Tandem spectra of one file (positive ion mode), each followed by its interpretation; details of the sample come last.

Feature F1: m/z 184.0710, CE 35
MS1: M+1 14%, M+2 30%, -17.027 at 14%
strong (>30%): 110.0715 [C5H8N3+ histidine immonium] 156.0764 [C6H10N3O2+ (loss of CO)]
medium (5-30%): 104.1077 109.0365 125.0011 184.0746
Call: [M+H]+ of C7H9N3O3, probably 2-formamido-3-(1H-imidazol-5-yl)propanoic acid, O=CNC(Cc1cnc[nH]1)C(=O)O. Likely class: Carboxylic acids and derivatives. RT = 308 s.
Possible structures for C7H9N3O3 [M+H]+ (probability): 0.73 2-formamido-3-(1H-imidazol-5-yl)propanoic acid, O=CNC(Cc1cnc[nH]1)C(=O)O | 0.27 other

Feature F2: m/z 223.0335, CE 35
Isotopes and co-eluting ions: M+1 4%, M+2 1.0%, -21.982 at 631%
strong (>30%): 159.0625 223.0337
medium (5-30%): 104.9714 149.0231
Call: Ion formula probably C5H13NaO6P+. RT = 312 s

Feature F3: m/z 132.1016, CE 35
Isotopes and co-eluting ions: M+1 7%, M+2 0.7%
strong (>30%): 86.0968 [C5H12N+ (loss of CH2O2)]
medium (5-30%): 69.0704 [C5H9+ (loss of CH5NO2)]
weak (<5%): 132.1019 [C6H14NO2+ precursor]
Call: [M+H]+ of C6H13NO2; a weak lead is Isoleucine, CCC(C)C(N)C(=O)O or something close to it. Likely class: Carboxylic acids and derivatives. RT = 315 s.
Possible structures for C6H13NO2 [M+H]+ (probability): 0.53 Isoleucine, CCC(C)C(N)C(=O)O | 0.09 Leucine, CC(C)CC(N)C(=O)O | 0.03 Norleucine, CCCCC(N)C(=O)O | 0.35 other

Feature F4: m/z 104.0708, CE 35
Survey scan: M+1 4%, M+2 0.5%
strong (>30%): 58.0658 [C3H8N+ (loss of CH2O2)] 86.0604 [C4H8NO+ (loss of H2O)] 104.0708 [C4H10NO2+ precursor]
medium (5-30%): 57.0342 [C3H5O+ (loss of CH5NO)] 61.0112
weak (<5%): 56.0501 [C3H6N+ (loss of CH4O2)]
Call: [M+H]+ of C4H9NO2; best candidate, uncertain: 3-aminoisobutanoic acid, CC(CN)C(=O)O. RT = 321 s.
Possible structures for C4H9NO2 [M+H]+ (probability): 0.69 3-aminoisobutanoic acid, CC(CN)C(=O)O | 0.31 other

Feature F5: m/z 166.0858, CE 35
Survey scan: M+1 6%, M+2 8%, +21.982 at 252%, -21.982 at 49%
strong (>30%): 166.0859 [C9H12NO2+ precursor]
medium (5-30%): 120.0808 [C8H10N+ (loss of CH2O2)] 121.0889 [C8H11N+•] 124.0867
weak (<5%): 73.0650 [C4H9O+ (loss of C5H3NO)] 74.0603 [C3H8NO+ (loss of C6H4O)] 118.0865 149.0243
Call: C9H12NO2+; most likely C9H11NO2 as [M+H]+. No structure assigned. RT = 324 s.
Possible structures for C9H11NO2 [M+H]+ (probability): 0.24 Phenylalanine, NC(Cc1ccccc1)C(=O)O | 0.76 other

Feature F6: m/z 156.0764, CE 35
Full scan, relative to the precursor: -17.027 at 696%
strong (>30%): 110.0713 [C5H8N3+ histidine immonium]
medium (5-30%): 89.9279 95.0609 [C5H7N2+ (loss of CH3NO2)] 97.0656 138.0173 138.0556 156.0775 [C6H10N3O2+ precursor]
Call: [M+H]+ of C6H9N3O2, probably histidine, NC(Cc1c[nH]cn1)C(=O)O. Likely class: Carboxylic acids and derivatives. RT = 324 s.
Possible structures for C6H9N3O2 [M+H]+ (probability): 0.90 histidine, NC(Cc1c[nH]cn1)C(=O)O | 0.10 other

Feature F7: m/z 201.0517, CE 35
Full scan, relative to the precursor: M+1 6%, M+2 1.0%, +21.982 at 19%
strong (>30%): 71.0497 [C4H7O+] 83.0495 [C5H7O+] 101.0599 [C5H9O2+ (loss of H5O4P)] 119.0702 [C5H11O3+ from *CC(CO)(CO)CO]
medium (5-30%): 82.9897 [H4O3P+] 89.0601 [C4H9O2+] 137.0805
weak (<5%): 165.0307 [C5H10O4P+ (loss of 2 H2O)]
Call: [M+H]+ of C5H13O6P, probably OCC(CO)(CO)COP(O)O. RT = 324 s.
Possible structures for C5H13O6P [M+H]+ (probability): 0.72 OCC(CO)(CO)COP(O)O | 0.28 other

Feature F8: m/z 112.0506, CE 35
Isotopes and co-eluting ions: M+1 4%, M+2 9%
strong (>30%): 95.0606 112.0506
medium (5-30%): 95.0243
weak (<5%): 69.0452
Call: Composition C4H6N3O+; not identified further. RT = 327 s

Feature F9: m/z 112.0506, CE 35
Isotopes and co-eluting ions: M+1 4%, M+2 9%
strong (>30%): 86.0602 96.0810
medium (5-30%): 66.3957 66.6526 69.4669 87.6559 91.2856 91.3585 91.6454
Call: Composition C4H6N3O+; not identified further. This scan alone may not settle the call. Much of the strong signal is not assigned to this ion. RT = 327 s

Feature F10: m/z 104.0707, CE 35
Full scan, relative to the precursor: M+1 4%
strong (>30%): 58.0658 [C3H8N+ (loss of CH2O2)] 86.0605 [C4H8NO+ (loss of H2O)] 104.0708 [C4H10NO2+ precursor]
medium (5-30%): 57.0342 [C3H5O+ (loss of CH5NO)]
weak (<5%): 75.0446 [C3H7O2+ (loss of CH3N)]
Call: [M+H]+ of C4H9NO2; best candidate, uncertain: 3-aminoisobutanoic acid, CC(CN)C(=O)O. RT = 343 s.
Possible structures for C4H9NO2 [M+H]+ (probability): 0.69 3-aminoisobutanoic acid, CC(CN)C(=O)O | 0.31 other

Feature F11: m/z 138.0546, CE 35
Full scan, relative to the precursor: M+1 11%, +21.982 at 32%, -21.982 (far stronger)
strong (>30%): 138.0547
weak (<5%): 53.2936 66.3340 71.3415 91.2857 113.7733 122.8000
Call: Composition C7H8NO2+; not identified further. This scan alone may not settle the call. RT = 343 s

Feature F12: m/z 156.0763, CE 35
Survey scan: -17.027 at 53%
strong (>30%): 110.0714 [C5H8N3+ (loss of CH2O2)] 156.0762 [C6H10N3O2+ precursor]
medium (5-30%): 95.0607 [C5H7N2+ (loss of CH3NO2)] 118.1148 127.0510 [C5H7N2O2+ (loss of CH3N)]
Call: C6H10N3O2+; most likely C6H9N3O2 as [M+H]+. No structure assigned. RT = 346 s.
Possible structures for C6H9N3O2 [M+H]+ (probability): 0.38 histidine, NC(Cc1c[nH]cn1)C(=O)O | 0.06 3-Imidazolyl-alanine, NC(Cc1ncc[nH]1)C(=O)O | 0.04 Cc1ncc(N)n1CC(=O)O (in silico) | 0.52 other

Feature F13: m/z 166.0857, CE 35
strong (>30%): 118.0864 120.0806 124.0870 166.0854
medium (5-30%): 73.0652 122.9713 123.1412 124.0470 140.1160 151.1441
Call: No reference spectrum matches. No confident formula. Neutral losses: CH2O2 to 120.0806. Small ions: 120.0806 C8H10N+, 118.0864 C5H12NO2+, 73.0652 C4H9O+. Commonly read as 120.0806 (phenylalanine immonium), though other structures fit. The spectrum may be mixed. RT = 347 s

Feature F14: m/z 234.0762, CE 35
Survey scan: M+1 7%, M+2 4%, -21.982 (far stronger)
strong (>30%): 144.9928 [C3H6NaO3S+ (loss of C4H11NO)] 234.0765 [C7H17NNaO4S+ precursor]
medium (5-30%): 112.0735 [C4H11NNaO+]
Call: [M+Na]+ of C7H17NO4S; best candidate, uncertain: C[N+](C)(CCO)CCCS(=O)(=O)[O-]. Likely class: Organic sulfonic acids and derivatives. RT = 350 s.
Possible structures for C7H17NO4S [M+Na]+ (probability): 0.58 C[N+](C)(CCO)CCCS(=O)(=O)[O-] | 0.42 other

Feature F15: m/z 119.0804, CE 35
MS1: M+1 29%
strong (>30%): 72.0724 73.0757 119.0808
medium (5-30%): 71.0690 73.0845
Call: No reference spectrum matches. No confident formula. Neutral losses: CH2O2 to 73.0757. Small ions: 73.0757 C3H9N2+. RT = 356 s

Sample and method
Organism or sample type: Mus musculus
Mass spectrometer: Thermo Q Exactive Orbitrap
Genotype: Akita diabetic dam
Treatment: 13C-glucose infusion of dam for 3 hours
Material: fetal heart
Time: embryonic day 12
Health: diabetic pregnancy (hyperglycemic)
Dataset: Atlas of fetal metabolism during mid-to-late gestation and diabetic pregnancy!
